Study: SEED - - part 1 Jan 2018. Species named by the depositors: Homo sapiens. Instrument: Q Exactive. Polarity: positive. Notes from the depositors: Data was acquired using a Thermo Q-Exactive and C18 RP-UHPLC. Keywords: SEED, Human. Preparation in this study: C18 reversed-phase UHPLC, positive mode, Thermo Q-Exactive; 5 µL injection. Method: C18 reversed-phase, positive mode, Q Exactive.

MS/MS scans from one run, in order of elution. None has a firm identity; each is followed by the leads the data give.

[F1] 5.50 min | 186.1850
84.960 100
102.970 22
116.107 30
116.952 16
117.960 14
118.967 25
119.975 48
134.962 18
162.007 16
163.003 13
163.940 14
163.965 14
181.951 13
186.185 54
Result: Ion C11H24NO+, likely [M+H]+ of C11H23NO; structure open. Some main peaks are unassigned, so the spectrum may be mixed.

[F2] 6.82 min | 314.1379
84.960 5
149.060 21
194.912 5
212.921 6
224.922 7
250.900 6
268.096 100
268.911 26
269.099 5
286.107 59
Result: [M+H]+ of C18H19NO4; probably Coumarin 314, CCOC(=O)c1cc2cc3c4c(c2oc1=O)CCCN4CCC3 or a near isomer. Likely class: Coumarins and derivatives. (p = 0.78).
Chance of each structure for C18H19NO4 [M+H]+: Coumarin 314, CCOC(=O)c1cc2cc3c4c(c2oc1=O)CCCN4CCC3 0.43; not listed 0.57
Peak formulas, by exact mass: 286.107 = C16H16NO4+ (C2H4 lost); 268.096 = C16H14NO3+ (C2H6O lost); 149.060 = C9H9O2+ (C9H11NO2 lost)

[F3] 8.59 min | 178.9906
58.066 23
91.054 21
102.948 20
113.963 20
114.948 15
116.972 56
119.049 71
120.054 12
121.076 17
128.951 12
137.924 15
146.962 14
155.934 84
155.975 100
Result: Not annotated.

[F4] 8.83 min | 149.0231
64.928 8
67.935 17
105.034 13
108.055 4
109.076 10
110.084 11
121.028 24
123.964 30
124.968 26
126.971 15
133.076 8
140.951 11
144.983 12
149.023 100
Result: Ion formula C8H5O3+; adduct and structure open.

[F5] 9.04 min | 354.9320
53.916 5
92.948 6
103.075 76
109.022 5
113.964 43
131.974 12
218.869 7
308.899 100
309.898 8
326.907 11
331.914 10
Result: Likely inorganic or metal-containing ion. (p = 0.80)

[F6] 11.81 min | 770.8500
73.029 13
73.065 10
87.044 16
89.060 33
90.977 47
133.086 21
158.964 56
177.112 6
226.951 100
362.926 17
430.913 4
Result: Probably not a sample metabolite as such: salt cluster ion, C11H11O22Na12+. (p = 0.68)

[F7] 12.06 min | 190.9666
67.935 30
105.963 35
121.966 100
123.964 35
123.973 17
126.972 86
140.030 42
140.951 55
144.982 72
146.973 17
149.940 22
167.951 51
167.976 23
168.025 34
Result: Likely inorganic or metal-containing ion. (p = 0.80)

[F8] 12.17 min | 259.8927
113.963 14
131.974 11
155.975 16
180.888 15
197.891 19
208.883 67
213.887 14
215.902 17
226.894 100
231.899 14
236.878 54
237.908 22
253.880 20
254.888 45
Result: Likely inorganic or metal-containing ion. (p = 0.80)
